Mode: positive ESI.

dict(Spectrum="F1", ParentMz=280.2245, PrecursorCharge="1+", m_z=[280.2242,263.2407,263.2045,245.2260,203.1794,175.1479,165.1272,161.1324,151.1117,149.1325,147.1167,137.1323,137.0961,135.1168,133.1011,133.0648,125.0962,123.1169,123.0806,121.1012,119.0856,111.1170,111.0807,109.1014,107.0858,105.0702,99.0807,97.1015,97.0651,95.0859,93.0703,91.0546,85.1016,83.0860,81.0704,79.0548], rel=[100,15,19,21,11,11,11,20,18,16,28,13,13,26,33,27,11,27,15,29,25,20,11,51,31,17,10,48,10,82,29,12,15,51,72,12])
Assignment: Tentatively the lipid FA 12:0 amide of isopropanolamine (C15H31NO2, [M+Na]+). Another ion of the same compound would help confirm this. Elutes at 5.1 min.
Peak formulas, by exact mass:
  280.2242 C15H31NNaO2+ (precursor)
  203.1794 C15H23+ loss of H8NNaO2
  175.1479 C13H19+
  161.1324 C12H17+
  151.1117 C10H15O+
  149.1325 C11H17+
  147.1167 C11H15+
  137.1323 C10H17+
  137.0961 C9H13O+
  135.1168 C10H15+
  133.1011 C10H13+
  125.0962 C8H13O+
  123.1169 C9H15+
  121.1012 C9H13+
  119.0856 C9H11+
  111.1170 C8H15+
  111.0807 C7H11O+
  109.1014 C8H13+
  107.0858 C8H11+
  105.0702 C8H9+
  99.0807 C6H11O+
  97.1015 C7H13+
  97.0651 C6H9O+
  95.0859 C7H11+
  93.0703 C7H9+
  91.0546 C7H7+
  85.1016 C6H13+
  83.0860 C6H11+
  81.0704 C6H9+
  79.0548 C6H7+

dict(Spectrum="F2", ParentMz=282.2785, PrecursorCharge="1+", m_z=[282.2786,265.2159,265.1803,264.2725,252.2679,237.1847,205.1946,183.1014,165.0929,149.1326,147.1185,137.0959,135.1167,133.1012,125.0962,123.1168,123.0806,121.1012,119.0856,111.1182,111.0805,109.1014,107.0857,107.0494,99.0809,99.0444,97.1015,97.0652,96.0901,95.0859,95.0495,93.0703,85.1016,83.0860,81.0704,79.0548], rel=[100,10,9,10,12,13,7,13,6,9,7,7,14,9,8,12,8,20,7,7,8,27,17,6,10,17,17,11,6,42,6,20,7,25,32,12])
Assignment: Tentative composition C18H36NO+. Elutes at 5.1 min.
Peak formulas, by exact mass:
  282.2786 C18H36NO+ (precursor)
  252.2679 C17H34N+ loss of CH2O
  205.1946 C15H25+ loss of C3H11NO
  149.1326 C11H17+
  137.0959 C9H13O+
  135.1167 C10H15+
  133.1012 C10H13+
  125.0962 C8H13O+
  123.1168 C9H15+
  121.1012 C9H13+
  119.0856 C9H11+
  111.0805 C7H11O+
  109.1014 C8H13+
  107.0857 C8H11+
  99.0809 C6H11O+
  97.1015 C7H13+
  97.0652 C6H9O+
  95.0859 C7H11+
  95.0495 C6H7O+
  93.0703 C7H9+
  85.1016 C6H13+
  83.0860 C6H11+
  81.0704 C6H9+
  79.0548 C6H7+

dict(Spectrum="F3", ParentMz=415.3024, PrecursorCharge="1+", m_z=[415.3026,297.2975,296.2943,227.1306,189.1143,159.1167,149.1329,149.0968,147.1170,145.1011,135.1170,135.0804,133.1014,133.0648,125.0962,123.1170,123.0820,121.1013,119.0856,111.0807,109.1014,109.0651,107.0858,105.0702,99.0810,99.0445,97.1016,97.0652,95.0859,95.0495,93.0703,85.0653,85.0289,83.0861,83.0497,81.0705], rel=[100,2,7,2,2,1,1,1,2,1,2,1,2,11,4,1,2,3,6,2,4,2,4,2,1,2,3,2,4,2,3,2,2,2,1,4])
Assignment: Tentatively 2-[2-[2-[2-(2-undecoxyethoxy)ethoxy]ethoxy]ethoxy]ethanol, CCCCCCCCCCCOCCOCCOCCOCCOCCO or a related isomer (C21H44O6, [M+Na]+). Likely class: Organooxygen compounds. Another ion of the same compound would help confirm this. Elutes at 5.2 min.
Peak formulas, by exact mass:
  415.3026 C21H44NaO6+ (precursor)
  159.1167 C12H15+
  149.1329 C11H17+
  149.0968 C10H13O+
  147.1170 C11H15+
  145.1011 C11H13+
  135.1170 C10H15+
  135.0804 C9H11O+
  133.1014 C10H13+
  133.0648 C9H9O+
  125.0962 C8H13O+
  123.1170 C9H15+
  121.1013 C9H13+
  119.0856 C9H11+
  111.0807 C7H11O+
  109.1014 C8H13+
  109.0651 C7H9O+
  107.0858 C8H11+
  105.0702 C8H9+
  99.0810 C6H11O+
  99.0445 C5H7O2+
  97.1016 C7H13+
  97.0652 C6H9O+
  95.0859 C7H11+
  95.0495 C6H7O+
  93.0703 C7H9+
  85.0653 C5H9O+
  85.0289 C4H5O2+
  83.0861 C6H11+
  83.0497 C5H7O+
  81.0705 C6H9+

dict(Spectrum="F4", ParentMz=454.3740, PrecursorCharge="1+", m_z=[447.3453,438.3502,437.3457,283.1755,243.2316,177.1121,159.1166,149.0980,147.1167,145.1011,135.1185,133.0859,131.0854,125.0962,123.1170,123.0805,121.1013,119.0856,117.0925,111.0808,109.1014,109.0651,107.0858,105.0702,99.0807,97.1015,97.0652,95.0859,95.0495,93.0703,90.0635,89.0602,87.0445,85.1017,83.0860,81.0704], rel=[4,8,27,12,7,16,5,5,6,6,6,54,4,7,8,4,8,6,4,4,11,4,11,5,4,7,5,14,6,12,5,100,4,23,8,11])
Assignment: Tentatively CCCCCCCCCCCOCCOCCOCCOCCOCCOCCO or a related isomer (C23H48O7, [M+NH4]+). Likely class: Organooxygen compounds. Elutes at 5.2 min.
Chance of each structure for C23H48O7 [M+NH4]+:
  CCCCCCCCCCCOCCOCCOCCOCCOCCOCCO (0.60)
  not listed (0.40)
Peak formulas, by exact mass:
  437.3457 C23H49O7+ loss of NH3
  283.1755 C12H27O7+
  243.2316 C15H31O2+
  177.1121 C8H17O4+
  159.1166 C12H15+
  147.1167 C11H15+
  145.1011 C11H13+
  133.0859 C6H13O3+
  125.0962 C8H13O+
  123.1170 C9H15+
  121.1013 C9H13+
  119.0856 C9H11+
  111.0808 C7H11O+
  109.1014 C8H13+
  109.0651 C7H9O+
  107.0858 C8H11+
  105.0702 C8H9+
  97.1015 C7H13+
  97.0652 C6H9O+
  95.0859 C7H11+
  95.0495 C6H7O+
  93.0703 C7H9+
  89.0602 C4H9O2+
  87.0445 C4H7O2+
  85.1017 C6H13+
  83.0860 C6H11+
  81.0704 C6H9+

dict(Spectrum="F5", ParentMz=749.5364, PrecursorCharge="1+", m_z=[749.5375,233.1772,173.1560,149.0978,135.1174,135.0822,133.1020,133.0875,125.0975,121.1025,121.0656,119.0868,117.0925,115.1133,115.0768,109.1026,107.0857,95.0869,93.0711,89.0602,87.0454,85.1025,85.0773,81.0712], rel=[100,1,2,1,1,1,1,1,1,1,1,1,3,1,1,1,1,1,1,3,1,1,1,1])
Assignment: Tentative composition C38H78NaO12+. Another ion of the same compound would help confirm this. Elutes at 5.8 min.

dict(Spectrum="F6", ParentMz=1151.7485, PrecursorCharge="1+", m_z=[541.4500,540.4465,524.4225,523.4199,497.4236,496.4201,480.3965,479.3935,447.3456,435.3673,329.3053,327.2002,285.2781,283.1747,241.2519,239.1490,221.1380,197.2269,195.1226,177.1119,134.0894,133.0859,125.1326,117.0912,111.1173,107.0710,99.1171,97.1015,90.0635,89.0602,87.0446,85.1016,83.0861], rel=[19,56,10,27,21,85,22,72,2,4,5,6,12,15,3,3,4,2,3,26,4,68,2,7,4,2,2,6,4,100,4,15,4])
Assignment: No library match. No formula scored well. Fragments with one fitting formula: 117.0912 C6H13O2+, 97.1015 C7H13+, 89.0602 C4H9O2+, 85.1016 C6H13+. Possible markers: 89.0602 (polyethylene glycol unit). Elutes at 6.0 min.

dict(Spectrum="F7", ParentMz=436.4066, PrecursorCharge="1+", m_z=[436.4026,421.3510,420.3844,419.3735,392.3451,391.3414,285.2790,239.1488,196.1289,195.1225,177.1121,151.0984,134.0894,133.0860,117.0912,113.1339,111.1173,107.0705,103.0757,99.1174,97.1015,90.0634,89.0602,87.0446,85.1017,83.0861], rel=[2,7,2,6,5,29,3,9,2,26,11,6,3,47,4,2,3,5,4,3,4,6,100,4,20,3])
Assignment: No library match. No formula scored well. Fragments with one fitting formula: 89.0602 C4H9O2+, 85.1017 C6H13+. Possible markers: 89.0602 (polyethylene glycol unit). Elutes at 6.1 min.

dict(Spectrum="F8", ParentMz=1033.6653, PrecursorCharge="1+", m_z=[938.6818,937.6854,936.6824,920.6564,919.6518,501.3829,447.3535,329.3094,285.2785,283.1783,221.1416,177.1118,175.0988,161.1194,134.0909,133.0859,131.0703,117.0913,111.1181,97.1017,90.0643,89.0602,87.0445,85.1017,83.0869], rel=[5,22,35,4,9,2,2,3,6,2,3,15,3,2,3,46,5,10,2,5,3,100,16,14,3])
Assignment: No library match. No formula scored well. Fragments with one fitting formula: 117.0913 C6H13O2+, 97.1017 C7H13+, 89.0602 C4H9O2+, 87.0445 C4H7O2+, 85.1017 C6H13+. Possible markers: 89.0602 (polyethylene glycol unit). Elutes at 6.1 min.

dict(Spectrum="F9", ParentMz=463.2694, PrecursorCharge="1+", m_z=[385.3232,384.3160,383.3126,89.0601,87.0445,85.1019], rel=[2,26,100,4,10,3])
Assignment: Tentatively 2-[2-(2-pentadecoxyethoxy)ethoxy]ethyl hydrogen sulfate, CCCCCCCCCCCCCCCOCCOCCOCCOS(=O)(=O)O or a related isomer (C21H44O7S, [M+Na]+). Likely class: Organic sulfuric acids and derivatives. Elutes at 6.2 min.
Chance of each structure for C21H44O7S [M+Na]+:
  2-[2-(2-pentadecoxyethoxy)ethoxy]ethyl hydrogen sulfate, CCCCCCCCCCCCCCCOCCOCCOCCOS(=O)(=O)O (0.70)
  not listed (0.30)
Peak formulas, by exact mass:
  383.3126 C21H44NaO4+ loss of SO3
  87.0445 C4H7O2+

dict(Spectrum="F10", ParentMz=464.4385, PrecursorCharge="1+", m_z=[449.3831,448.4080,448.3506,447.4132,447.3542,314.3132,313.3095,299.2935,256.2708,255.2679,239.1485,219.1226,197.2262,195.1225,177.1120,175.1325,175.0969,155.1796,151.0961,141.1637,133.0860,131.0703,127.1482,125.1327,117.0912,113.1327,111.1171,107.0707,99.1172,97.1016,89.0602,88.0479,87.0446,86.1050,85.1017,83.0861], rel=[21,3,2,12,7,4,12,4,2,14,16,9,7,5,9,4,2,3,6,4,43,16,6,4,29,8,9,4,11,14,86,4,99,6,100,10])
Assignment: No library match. No formula scored well. Losses from the precursor: NH3 to 447.4132. Fragments with one fitting formula: 127.1482 C9H19+, 117.0912 C6H13O2+, 113.1327 C8H17+, 111.1171 C8H15+, 99.1172 C7H15+, 97.1016 C7H13+, 89.0602 C4H9O2+, 87.0446 C4H7O2+, 85.1017 C6H13+, 83.0861 C6H11+. Possible markers: 89.0602 (polyethylene glycol unit). Elutes at 6.3 min.

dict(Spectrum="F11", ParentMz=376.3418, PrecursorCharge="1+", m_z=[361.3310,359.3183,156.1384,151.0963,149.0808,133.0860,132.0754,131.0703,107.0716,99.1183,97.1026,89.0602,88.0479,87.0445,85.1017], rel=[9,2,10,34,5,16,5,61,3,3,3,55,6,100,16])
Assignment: C21H46NO4+; most likely C21H42O4 as [M+NH4]+. No structure assigned. Elutes at 6.4 min.
Chance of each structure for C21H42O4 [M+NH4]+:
  2-(2-pentadecoxyethoxy)ethyl acetate, CCCCCCCCCCCCCCCOCCOCCOC(C)=O (0.34)
  not listed (0.66)
Peak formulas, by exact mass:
  156.1384 C9H18NO+
  151.0963 C6H15O4+
  149.0808 C6H13O4+
  131.0703 C6H11O3+
  87.0445 C4H7O2+
  85.1017 C6H13+

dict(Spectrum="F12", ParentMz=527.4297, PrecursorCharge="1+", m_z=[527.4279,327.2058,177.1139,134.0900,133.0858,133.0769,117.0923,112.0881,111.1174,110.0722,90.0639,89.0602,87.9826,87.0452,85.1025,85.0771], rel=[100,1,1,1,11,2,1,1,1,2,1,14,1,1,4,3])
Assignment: Tentative composition C29H60NaO6+. Another ion of the same compound would help confirm this. Elutes at 6.5 min.
Peak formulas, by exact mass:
  527.4279 C29H60NaO6+ (precursor)
  111.1174 C8H15+

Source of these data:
Listed for the study as a whole: Homo sapiens, environmental samples
MS platform: Orbitrap (Q-Exactive)
Preparation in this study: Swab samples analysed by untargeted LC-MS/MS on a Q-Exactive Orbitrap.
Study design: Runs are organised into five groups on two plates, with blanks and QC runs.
Material: swab
MassIVE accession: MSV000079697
